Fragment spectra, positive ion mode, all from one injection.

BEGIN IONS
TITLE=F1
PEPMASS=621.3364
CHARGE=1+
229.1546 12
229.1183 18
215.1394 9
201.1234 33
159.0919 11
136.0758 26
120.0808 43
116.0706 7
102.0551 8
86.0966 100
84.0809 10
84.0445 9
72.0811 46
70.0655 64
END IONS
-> Fragments with one fitting formula: 159.0919 C10H11N2+, 136.0758 C8H10NO+, 116.0706 C5H10NO2+, 102.0551 C4H8NO2+, 86.0966 C5H12N+, 84.0809 C5H10N+, 84.0445 C4H6NO+, 72.0811 C4H10N+, 70.0655 C4H8N+. Often a marker: 136.0758 (tyrosine immonium), 86.0966 (leucine or isoleucine immonium), 70.0655 (proline immonium); isomers are possible. Formula candidates: C30H50N2NaO10+, score 0.16. RT 165 s.

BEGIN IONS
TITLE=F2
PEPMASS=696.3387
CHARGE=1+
434.2029 8 C20H28N5O6+
336.1377 8
335.1347 50
278.1133 63 C13H16N3O4+
264.1418 10
263.1389 64 C14H19N2O3+
261.0870 27 C13H13N2O4+
250.1185 21 C12H16N3O3+
170.0562 16 C6H8N3O3+
136.0757 21 C8H10NO+
120.0809 18
86.0966 41 C5H12N+
72.0811 26 C4H10N+
70.0655 100 C4H8N+
END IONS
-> Tentative composition C34H46N7O9+. RT 165 s.
Structure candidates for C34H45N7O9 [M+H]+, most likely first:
- CC(C)C(NC(=O)CNC(=O)C(Cc1ccc(O)cc1)NC(=O)C(N)CC(N)=O)C(=O)N1CCCC1C(=O)NC(Cc1ccccc1)C(=O)O (in silico), p=0.12
- not listed, p=0.88

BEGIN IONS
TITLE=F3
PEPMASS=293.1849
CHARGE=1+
293.1888 6 C16H25N2O3+ precursor
269.0496 3
181.1056 6
180.1020 55 C10H14NO2+
161.0123 7
143.0018 2
120.0809 35
87.0998 5
86.0966 100 C5H12N+
84.0810 7 C5H10N+
81.0700 3
72.0811 5 C4H10N+
70.0655 7 C4H8N+
69.0703 7 C5H9+
END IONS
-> Tentatively COC(=O)C(Cc1ccccc1)NC(=O)C(N)CC(C)C or a related isomer (C16H24N2O3, [M+H]+). Likely class: Carboxylic acids and derivatives. RT 166 s.
Structure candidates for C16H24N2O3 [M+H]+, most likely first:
- COC(=O)C(Cc1ccccc1)NC(=O)C(N)CC(C)C, p=0.68
- not listed, p=0.32

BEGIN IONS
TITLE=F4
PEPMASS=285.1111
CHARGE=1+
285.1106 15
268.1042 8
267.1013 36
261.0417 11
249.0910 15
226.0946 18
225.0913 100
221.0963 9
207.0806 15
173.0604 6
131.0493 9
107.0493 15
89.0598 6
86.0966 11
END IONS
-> Losses from the precursor: H2O to 267.1013, 2 H2O to 249.0910, C2H4O2 to 225.0913. Fragments with one fitting formula: 107.0493 C7H7O+, 89.0598 C4H9O2+, 86.0966 C5H12N+. Formula candidates: C12H18ClN4O2+, score 0.09. RT 167 s.

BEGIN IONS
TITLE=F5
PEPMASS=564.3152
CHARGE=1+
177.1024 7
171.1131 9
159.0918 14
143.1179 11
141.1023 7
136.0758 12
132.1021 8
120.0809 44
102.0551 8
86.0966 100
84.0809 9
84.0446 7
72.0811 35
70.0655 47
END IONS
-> Fragments with one fitting formula: 171.1131 C8H15N2O2+, 159.0918 C10H11N2+, 141.1023 C7H13N2O+, 136.0758 C8H10NO+, 132.1021 C6H14NO2+, 102.0551 C4H8NO2+, 86.0966 C5H12N+, 84.0809 C5H10N+, 84.0446 C4H6NO+, 72.0811 C4H10N+, 70.0655 C4H8N+. Often a marker: 86.0966 (leucine or isoleucine immonium), 70.0655 (proline immonium); isomers are possible. RT 168 s.

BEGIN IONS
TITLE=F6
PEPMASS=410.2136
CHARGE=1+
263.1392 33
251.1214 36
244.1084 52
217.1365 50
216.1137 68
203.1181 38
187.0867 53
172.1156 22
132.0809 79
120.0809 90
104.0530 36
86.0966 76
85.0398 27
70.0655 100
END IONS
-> Fragments with one fitting formula: 132.0809 C9H10N+, 86.0966 C5H12N+, 85.0398 C3H5N2O+, 70.0655 C4H8N+. Often a marker: 86.0966 (leucine or isoleucine immonium), 70.0655 (proline immonium); isomers are possible. RT 169 s.

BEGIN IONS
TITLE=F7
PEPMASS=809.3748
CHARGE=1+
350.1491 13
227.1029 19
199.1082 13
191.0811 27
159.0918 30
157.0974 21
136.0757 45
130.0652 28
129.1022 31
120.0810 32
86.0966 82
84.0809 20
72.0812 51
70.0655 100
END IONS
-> Fragments with one fitting formula: 159.0918 C10H11N2+, 157.0974 C7H13N2O2+, 130.0652 C9H8N+, 86.0966 C5H12N+, 84.0809 C5H10N+, 72.0812 C4H10N+, 70.0655 C4H8N+. Often a marker: 159.0918 (tryptophan immonium), 130.0652 (indole methylene), 86.0966 (leucine or isoleucine immonium); isomers are possible. RT 169 s.

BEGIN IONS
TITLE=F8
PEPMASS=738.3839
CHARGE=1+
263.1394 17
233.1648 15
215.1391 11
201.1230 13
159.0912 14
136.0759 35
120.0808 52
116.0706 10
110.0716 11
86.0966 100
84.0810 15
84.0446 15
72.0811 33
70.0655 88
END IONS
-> Fragments with one fitting formula: 159.0912 C10H11N2+, 136.0759 C8H10NO+, 116.0706 C5H10NO2+, 86.0966 C5H12N+, 84.0810 C5H10N+, 84.0446 C4H6NO+, 72.0811 C4H10N+, 70.0655 C4H8N+. Often a marker: 136.0759 (tyrosine immonium), 86.0966 (leucine or isoleucine immonium), 70.0655 (proline immonium); isomers are possible. RT 169 s.

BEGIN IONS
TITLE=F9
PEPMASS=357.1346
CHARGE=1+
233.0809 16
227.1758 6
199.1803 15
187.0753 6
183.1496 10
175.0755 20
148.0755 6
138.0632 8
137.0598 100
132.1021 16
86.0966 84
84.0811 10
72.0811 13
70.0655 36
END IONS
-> Fragments with one fitting formula: 132.1021 C6H14NO2+, 86.0966 C5H12N+, 84.0811 C5H10N+, 72.0811 C4H10N+, 70.0655 C4H8N+. Often a marker: 86.0966 (leucine or isoleucine immonium), 70.0655 (proline immonium); isomers are possible. Formula candidates: C14H27Cl2N2O4+, score 0.12. RT 171 s.

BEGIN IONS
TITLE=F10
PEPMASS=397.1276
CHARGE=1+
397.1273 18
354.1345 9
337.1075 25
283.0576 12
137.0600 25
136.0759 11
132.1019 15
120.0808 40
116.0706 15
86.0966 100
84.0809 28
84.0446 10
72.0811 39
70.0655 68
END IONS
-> Losses from the precursor: C2H4O2 to 337.1075. Formula candidates: C14H25N2O9S+, score 0.78. The first would be C14H24N2O9S as [M+H]+. If C14H25N2O9S+: main product ions: 337.1075 C12H21N2O7S+, 283.0576 C11H11N2O7+, 137.0600 C8H9O2+, 136.0759 C8H10NO+, 132.1019 C6H14NO2+, 116.0706 C5H10NO2+, 86.0966 C5H12N+, 84.0809 C5H10N+, 84.0446 C4H6NO+, 72.0811 C4H10N+, 70.0655 C4H8N+. RT 171 s.

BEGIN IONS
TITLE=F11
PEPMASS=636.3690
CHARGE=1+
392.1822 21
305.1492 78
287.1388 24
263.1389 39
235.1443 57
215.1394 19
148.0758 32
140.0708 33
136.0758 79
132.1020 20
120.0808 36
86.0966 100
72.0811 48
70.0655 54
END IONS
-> Fragments with one fitting formula: 140.0708 C7H10NO2+, 136.0758 C8H10NO+, 132.1020 C6H14NO2+, 86.0966 C5H12N+, 72.0811 C4H10N+, 70.0655 C4H8N+. Often a marker: 136.0758 (tyrosine immonium), 86.0966 (leucine or isoleucine immonium), 70.0655 (proline immonium); isomers are possible. RT 171 s.

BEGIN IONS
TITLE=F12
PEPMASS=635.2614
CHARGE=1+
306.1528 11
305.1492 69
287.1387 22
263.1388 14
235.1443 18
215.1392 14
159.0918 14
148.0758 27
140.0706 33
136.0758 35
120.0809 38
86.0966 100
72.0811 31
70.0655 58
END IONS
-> Fragments with one fitting formula: 159.0918 C10H11N2+, 136.0758 C8H10NO+, 86.0966 C5H12N+, 72.0811 C4H10N+, 70.0655 C4H8N+. Often a marker: 136.0758 (tyrosine immonium), 86.0966 (leucine or isoleucine immonium), 70.0655 (proline immonium); isomers are possible. RT 172 s.

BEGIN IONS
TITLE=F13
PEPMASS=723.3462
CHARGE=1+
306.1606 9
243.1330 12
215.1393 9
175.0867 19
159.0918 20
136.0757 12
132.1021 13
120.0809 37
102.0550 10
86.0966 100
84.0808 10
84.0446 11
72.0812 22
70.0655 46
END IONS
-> Fragments with one fitting formula: 159.0918 C10H11N2+, 132.1021 C6H14NO2+, 102.0550 C4H8NO2+, 86.0966 C5H12N+, 84.0808 C5H10N+, 84.0446 C4H6NO+, 72.0812 C4H10N+, 70.0655 C4H8N+. Often a marker: 159.0918 (tryptophan immonium), 86.0966 (leucine or isoleucine immonium), 70.0655 (proline immonium); isomers are possible. RT 174 s.

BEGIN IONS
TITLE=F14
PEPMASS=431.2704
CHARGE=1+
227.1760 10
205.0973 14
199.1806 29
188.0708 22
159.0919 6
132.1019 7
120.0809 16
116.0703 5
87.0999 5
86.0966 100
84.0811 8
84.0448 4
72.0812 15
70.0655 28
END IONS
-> Fragments with one fitting formula: 159.0919 C10H11N2+, 86.0966 C5H12N+, 84.0811 C5H10N+, 72.0812 C4H10N+, 70.0655 C4H8N+. Often a marker: 86.0966 (leucine or isoleucine immonium), 70.0655 (proline immonium); isomers are possible. Formula candidates: C28H35N2O2+, score 0.20. RT 174 s.

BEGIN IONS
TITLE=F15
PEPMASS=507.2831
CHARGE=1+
279.1701 13 C15H23N2O3+
263.1393 11 C14H19N2O3+
229.1553 5 C11H21N2O3+
229.1187 9 C10H17N2O4+
228.1346 9 C10H18N3O3+
201.1237 12 C9H17N2O3+
200.1394 14 C9H18N3O2+
183.1130 5 C9H15N2O2+
159.0916 6 C10H11N2+
120.0809 49
87.0998 5
86.0966 100 C5H12N+
72.0811 6 C4H10N+
70.0655 28 C4H8N+
END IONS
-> C25H39N4O7+; most likely C25H38N4O7 as [M+H]+. No structure assigned. RT 175 s.

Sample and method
Organism: Mus musculus
Instrument: QExactive
Preparation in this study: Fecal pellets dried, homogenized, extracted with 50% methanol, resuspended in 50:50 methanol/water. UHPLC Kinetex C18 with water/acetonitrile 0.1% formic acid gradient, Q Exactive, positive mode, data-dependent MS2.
Time: 1 week
Strain: DBA/2J
Material: feces
Study: Mouse Paroxetine administration
